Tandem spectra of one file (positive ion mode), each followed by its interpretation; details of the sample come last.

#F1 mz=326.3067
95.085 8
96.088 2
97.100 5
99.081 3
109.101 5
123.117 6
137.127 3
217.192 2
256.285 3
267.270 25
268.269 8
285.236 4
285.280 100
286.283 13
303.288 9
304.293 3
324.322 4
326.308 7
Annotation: The ion is C20H40NO2+. A better scan would help confirm this. Eluted at 8.1 min.
Peak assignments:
- 95.085 = C7H11+
- 97.100 = C7H13+
- 109.101 = C8H13+
- 123.117 = C9H15+
- 285.280 = C18H37O2+ loss of C2H3N
- 326.308 = C20H40NO2+ precursor

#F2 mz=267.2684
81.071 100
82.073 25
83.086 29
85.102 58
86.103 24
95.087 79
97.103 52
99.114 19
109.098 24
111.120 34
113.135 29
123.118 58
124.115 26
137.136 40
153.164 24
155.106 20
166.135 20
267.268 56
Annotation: The ion is C18H35O+. A better scan would help confirm this. Eluted at 8.1 min.

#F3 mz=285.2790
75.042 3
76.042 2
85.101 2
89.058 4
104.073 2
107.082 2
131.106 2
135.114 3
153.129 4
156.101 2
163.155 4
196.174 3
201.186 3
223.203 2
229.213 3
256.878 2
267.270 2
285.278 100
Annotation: The ion is C18H37O2+. A better scan would help confirm this. Eluted at 8.1 min.

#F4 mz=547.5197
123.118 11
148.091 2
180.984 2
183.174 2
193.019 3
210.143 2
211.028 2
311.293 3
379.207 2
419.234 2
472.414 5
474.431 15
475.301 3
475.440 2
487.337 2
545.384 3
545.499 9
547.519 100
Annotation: Ion formula probably C35H67N2O2+. A better scan would help confirm this. Eluted at 8.1 min.

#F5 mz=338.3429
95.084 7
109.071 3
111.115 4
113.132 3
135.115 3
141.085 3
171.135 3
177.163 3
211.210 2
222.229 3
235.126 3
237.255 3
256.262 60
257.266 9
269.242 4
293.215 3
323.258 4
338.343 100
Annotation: Likely formula C22H43NO ([M+H]+, ion C22H44NO+). Eluted at 8.1 min.
Peak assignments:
- 113.132 = C8H17+
- 177.163 = C13H21+
- 256.262 = C16H34NO+ loss of C6H10
- 338.343 = C22H44NO+ precursor
Possible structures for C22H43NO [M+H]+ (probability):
- N-cyclohexylhexadecanamide, CCCCCCCCCCCCCCCC(=O)NC1CCCCC1 14%
- other 86%

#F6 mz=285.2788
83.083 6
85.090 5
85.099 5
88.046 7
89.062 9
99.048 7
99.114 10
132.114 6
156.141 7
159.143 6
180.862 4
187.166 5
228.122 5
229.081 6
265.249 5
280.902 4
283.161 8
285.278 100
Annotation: Ion formula probably C18H37O2+. Eluted at 8.1 min.

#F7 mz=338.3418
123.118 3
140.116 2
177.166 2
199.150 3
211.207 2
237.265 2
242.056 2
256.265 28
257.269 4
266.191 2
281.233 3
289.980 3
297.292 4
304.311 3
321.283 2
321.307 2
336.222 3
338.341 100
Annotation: Likely formula C22H43NO ([M+H]+, ion C22H44NO+). Eluted at 8.2 min.
Peak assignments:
- 211.207 = C14H27O+
- 256.265 = C16H34NO+ loss of C6H10
- 338.341 = C22H44NO+ precursor
Possible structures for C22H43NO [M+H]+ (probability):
- N-cyclohexylhexadecanamide, CCCCCCCCCCCCCCCC(=O)NC1CCCCC1 19%
- other 81%

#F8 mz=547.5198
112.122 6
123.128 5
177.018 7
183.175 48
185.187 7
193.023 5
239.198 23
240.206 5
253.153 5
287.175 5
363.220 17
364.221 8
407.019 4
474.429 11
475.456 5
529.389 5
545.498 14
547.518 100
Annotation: Ion formula probably C35H67N2O2+. A better scan would help confirm this. Eluted at 8.2 min.

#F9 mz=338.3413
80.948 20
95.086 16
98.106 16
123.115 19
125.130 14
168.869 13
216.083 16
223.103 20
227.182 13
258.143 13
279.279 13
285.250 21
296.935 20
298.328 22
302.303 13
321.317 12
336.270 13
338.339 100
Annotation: Ion formula probably C22H44NO+. Much of the strong signal is not assigned to this ion. Eluted at 8.2 min.

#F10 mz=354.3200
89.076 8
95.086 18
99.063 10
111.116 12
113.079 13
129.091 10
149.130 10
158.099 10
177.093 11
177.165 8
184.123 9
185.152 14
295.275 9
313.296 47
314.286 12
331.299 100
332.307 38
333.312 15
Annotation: Small ions: 111.116 C8H15+, 95.086 C7H11+. Eluted at 8.2 min.

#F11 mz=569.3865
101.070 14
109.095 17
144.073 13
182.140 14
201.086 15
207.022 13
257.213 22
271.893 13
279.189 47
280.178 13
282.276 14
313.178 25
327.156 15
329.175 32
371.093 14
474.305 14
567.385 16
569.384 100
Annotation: Small ions: 101.070 C4H9N2O+. Eluted at 8.2 min.

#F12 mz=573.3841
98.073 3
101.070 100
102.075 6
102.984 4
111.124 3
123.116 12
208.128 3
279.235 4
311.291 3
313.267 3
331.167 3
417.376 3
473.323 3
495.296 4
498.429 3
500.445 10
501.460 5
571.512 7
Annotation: Small ions: 123.116 C9H15+, 101.070 C4H9N2O+. Eluted at 8.2 min.

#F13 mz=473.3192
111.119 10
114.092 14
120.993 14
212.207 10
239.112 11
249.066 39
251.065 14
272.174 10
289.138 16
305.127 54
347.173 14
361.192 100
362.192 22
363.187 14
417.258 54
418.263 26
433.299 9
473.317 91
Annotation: Ion formula probably C31H41N2O2+. This ion alone may not settle the call. Eluted at 8.3 min.
Peak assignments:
- 249.066 = C15H9N2O2+
- 305.127 = C19H17N2O2+
- 347.173 = C22H23N2O2+
- 361.192 = C23H25N2O2+
- 473.317 = C31H41N2O2+ precursor

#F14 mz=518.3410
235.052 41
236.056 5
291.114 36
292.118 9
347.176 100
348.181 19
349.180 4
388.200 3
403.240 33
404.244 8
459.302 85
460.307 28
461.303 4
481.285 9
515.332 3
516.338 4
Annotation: Likely formula C30H45O4P ([M+NH4]+, ion C30H49NO4P+). Eluted at 8.3 min.
Peak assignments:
- 235.052 = C12H12O3P+
- 291.114 = C16H20O3P+
- 347.176 = C20H28O3P+
- 403.240 = C24H36O3P+
- 459.302 = C28H44O3P+ loss of C2H5NO
Possible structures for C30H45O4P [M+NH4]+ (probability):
- CC(=O)OP(Oc1ccc(C(C)(C)C)cc1C(C)(C)C)Oc1ccc(C(C)(C)C)cc1C(C)(C)C (in silico) 19%
- other 81%

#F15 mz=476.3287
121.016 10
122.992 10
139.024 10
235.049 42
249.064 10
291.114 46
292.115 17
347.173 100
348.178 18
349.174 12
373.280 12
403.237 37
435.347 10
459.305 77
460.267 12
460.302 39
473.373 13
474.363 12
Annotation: [M+NH4]+ of C30H38N2O2; best candidate, uncertain: Elacestrant, CCNCCc1ccc(CN(CC)c2cc(OC)ccc2C2CCc3cc(O)ccc3C2)cc1. Eluted at 8.3 min.

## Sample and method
Source: Homo sapiens
Mass spectrometer: maXis
Extract: methanol-water (4:1)
Dentition stage: Mixed
Method: C18 reverse phase, ESI positive, maXis
Material: saliva
Clinical group: severe dental caries
Project: Children Saliva
Keywords: Saliva Childhood Caries Health
Repository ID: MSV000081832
